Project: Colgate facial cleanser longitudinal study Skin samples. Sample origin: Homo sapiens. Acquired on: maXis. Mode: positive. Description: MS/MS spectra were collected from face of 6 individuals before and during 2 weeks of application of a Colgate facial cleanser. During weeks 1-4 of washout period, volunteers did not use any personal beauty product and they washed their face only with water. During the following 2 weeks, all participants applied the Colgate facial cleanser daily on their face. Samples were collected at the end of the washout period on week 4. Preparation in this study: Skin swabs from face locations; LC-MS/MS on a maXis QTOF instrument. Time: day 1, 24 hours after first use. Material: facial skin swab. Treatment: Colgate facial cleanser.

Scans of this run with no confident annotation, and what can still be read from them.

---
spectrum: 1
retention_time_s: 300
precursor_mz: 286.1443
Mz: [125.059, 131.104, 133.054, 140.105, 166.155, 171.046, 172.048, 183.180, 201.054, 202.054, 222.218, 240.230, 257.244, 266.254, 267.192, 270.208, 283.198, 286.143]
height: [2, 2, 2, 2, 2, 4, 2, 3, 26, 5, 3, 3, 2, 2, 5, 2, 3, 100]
Best ion formula, uncertain: C17H20NO3+. Estimated probability 0.87.
Annotated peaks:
- m/z 286.143 C17H20NO3+ (precursor)
- m/z 201.054 C12H9O3+
- m/z 125.059 C7H9O2+

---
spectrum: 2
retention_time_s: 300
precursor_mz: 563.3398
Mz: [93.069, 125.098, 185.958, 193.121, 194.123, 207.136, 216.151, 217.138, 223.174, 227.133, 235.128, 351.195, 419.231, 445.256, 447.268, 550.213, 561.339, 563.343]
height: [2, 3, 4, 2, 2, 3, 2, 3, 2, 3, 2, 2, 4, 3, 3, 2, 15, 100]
Ion formula C26H52NaO11+; adduct and structure open. Another ion of the same compound would help confirm this.

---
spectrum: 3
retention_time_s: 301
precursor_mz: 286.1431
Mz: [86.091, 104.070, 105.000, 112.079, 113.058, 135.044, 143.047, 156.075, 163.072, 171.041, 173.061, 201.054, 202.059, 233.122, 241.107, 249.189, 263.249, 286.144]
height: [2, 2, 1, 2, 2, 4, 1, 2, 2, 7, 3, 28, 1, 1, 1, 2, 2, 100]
Ion formula C17H20NO3+; adduct and structure open. This scan alone may not settle the call. Estimated probability 0.97.
Annotated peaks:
- m/z 286.144 C17H20NO3+ (precursor)
- m/z 201.054 C12H9O3+
- m/z 135.044 C8H7O2+
- m/z 113.058 C6H9O2+
- m/z 104.070 C4H10NO2+

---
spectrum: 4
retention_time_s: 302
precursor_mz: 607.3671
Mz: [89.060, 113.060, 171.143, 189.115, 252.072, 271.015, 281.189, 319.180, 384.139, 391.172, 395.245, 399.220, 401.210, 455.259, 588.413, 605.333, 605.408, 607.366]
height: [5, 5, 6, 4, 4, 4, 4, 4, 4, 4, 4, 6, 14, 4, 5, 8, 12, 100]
Best ion formula, uncertain: C28H56NaO12+. Another ion of the same compound would help confirm this.

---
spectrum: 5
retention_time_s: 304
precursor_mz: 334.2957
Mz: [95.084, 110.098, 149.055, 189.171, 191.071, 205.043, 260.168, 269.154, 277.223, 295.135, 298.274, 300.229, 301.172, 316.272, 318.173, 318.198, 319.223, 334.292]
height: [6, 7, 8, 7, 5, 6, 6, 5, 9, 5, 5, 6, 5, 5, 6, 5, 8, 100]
Best ion formula, uncertain: C18H40NO4+. This scan alone may not settle the call.

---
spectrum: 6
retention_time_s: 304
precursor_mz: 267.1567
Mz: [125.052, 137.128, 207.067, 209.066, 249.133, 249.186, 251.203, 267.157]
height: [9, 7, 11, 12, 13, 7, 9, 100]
Best ion formula, uncertain: C15H23O4+. This scan alone may not settle the call.

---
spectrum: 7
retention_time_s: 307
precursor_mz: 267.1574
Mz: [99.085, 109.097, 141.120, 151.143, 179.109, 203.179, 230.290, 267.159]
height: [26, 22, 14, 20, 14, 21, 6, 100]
Best ion formula, uncertain: C15H23O4+. This scan alone may not settle the call.

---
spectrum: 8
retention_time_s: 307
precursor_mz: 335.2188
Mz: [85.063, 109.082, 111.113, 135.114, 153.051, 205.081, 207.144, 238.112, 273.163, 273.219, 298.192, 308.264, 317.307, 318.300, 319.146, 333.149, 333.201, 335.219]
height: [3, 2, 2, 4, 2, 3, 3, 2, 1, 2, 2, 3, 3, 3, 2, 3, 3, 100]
Best ion formula, uncertain: C20H31O4+. This scan alone may not settle the call.

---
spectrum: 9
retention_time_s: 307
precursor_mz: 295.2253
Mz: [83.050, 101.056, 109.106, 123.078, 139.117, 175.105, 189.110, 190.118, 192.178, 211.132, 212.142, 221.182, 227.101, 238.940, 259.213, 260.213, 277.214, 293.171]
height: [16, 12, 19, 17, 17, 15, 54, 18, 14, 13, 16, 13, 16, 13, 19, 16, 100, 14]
Best ion formula, uncertain: C18H31O3+. Some main peaks are unassigned, so the spectrum may be mixed.

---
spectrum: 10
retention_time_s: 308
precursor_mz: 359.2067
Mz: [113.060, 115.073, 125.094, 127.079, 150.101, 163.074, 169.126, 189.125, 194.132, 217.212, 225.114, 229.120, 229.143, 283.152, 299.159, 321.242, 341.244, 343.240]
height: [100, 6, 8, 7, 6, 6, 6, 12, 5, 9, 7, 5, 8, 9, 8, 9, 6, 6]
Best ion formula, uncertain: C18H31O7+. This spectrum alone may not be enough to confirm it. Estimated probability 0.52.
Annotated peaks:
- m/z 283.152 C15H23O5+
- m/z 229.143 C12H21O4+
- m/z 229.120 C15H17O2+
- m/z 163.074 C10H11O2+
- m/z 113.060 C6H9O2+

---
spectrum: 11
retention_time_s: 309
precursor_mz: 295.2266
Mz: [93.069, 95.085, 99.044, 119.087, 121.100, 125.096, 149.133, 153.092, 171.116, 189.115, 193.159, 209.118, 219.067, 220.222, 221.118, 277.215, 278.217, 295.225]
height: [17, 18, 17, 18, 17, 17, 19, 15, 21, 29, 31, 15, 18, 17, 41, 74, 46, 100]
Ion formula C18H31O3+; adduct and structure open.

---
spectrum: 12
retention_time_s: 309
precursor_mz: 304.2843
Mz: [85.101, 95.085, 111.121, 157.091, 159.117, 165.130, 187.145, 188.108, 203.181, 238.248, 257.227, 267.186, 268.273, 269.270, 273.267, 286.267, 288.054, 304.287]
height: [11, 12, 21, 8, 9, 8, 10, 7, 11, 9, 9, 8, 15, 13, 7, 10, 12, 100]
By mass alone: 95.085 C7H11+, 85.101 C6H13+. No formula scored well. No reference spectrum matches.

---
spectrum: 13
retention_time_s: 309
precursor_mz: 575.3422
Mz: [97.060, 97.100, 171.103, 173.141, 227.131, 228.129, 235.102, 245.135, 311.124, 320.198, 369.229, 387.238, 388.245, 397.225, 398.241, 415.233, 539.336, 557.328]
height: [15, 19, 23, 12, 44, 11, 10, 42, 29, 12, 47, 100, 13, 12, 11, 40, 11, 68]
Best ion formula, uncertain: C29H51O11+.
Annotated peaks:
- m/z 557.328 C29H49O10+
- m/z 415.233 C21H35O8+
- m/z 387.238 C20H35O7+
- m/z 369.229 C20H33O6+
- m/z 97.100 C7H13+

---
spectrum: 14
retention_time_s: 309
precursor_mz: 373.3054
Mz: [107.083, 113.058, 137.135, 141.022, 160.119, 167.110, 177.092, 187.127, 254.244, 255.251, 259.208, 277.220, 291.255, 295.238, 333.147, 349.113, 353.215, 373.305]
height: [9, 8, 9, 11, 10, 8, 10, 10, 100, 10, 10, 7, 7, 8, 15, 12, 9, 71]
Best ion formula, uncertain: C20H41N2O4+.

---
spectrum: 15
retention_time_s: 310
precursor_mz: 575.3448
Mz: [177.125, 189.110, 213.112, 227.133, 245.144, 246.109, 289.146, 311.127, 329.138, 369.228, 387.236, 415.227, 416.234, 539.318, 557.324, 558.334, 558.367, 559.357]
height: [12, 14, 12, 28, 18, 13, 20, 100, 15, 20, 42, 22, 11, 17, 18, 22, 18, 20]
Ion formula C29H51O11+; adduct and structure open. This scan alone may not settle the call. Some main peaks are unassigned, so the spectrum may be mixed.
